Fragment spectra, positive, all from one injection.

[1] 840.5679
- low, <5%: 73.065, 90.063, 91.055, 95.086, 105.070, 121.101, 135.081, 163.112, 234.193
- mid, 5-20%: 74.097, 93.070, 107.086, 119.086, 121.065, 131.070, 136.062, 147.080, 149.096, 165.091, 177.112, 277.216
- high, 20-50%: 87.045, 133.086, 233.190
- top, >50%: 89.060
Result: Likely formula C42H78O15 ([M+NH4]+, ion C42H82NO15+). It comes off at 540 s.
Structure candidates for C42H78O15 [M+NH4]+, most likely first: Triton X-100.14, CC(C)(C)CC(C)(C)c1ccc(OCCOCCOCCOCCOCCOCCOCCOCCOCCOCCOCCOCCOCCOCCO)cc1, p=30% | CCCCCCCCc1ccc(OCCOCCOCCOCCOCCOCCOCCOCCOCCOCCOCCOCCOCCOCCO)cc1, p=15% | something else, p=55%
Peak assignments: 73.065 C4H9O+ | 87.045 C4H7O2+ | 89.060 C4H9O2+ | 91.055 C7H7+ | 93.070 C7H9+ | 95.086 C7H11+ | 105.070 C8H9+ | 107.086 C8H11+ | 119.086 C9H11+ | 121.065 C8H9O+ | 131.070 C6H11O3+ | 135.081 C9H11O+ | 147.080 C10H11O+ | 149.096 C10H13O+ | 163.112 C11H15O+ | 165.091 C10H13O2+ | 177.112 C8H17O4+ | 233.190 C16H25O+ | 277.216 C18H29O2+

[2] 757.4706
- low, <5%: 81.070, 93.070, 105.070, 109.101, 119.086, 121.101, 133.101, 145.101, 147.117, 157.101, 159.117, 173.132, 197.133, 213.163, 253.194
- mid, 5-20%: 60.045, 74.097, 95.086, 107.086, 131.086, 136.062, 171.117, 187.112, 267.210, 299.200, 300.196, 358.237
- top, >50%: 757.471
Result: Low-mass fragments fit 119.086 C9H11+, 109.101 C8H13+, 107.086 C8H11+, 105.070 C8H9+, 95.086 C7H11+, 93.070 C7H9+, 81.070 C6H9+, 74.097 C4H12N+. No formula scored well. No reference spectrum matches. It comes off at 542 s.

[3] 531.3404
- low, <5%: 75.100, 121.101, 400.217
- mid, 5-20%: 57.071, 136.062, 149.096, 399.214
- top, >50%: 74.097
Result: Low-mass fragments fit 149.096 C10H13O+, 74.097 C4H12N+. No formula scored well. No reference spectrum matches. It comes off at 543 s.

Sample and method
Source given for the study: environmental samples
Mass spectrometer: Q Exactive HF
Preparation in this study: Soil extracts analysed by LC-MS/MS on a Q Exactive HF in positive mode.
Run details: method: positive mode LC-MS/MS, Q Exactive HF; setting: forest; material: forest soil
Dataset: Tuebingen Forest Soil Meta-Metabolome
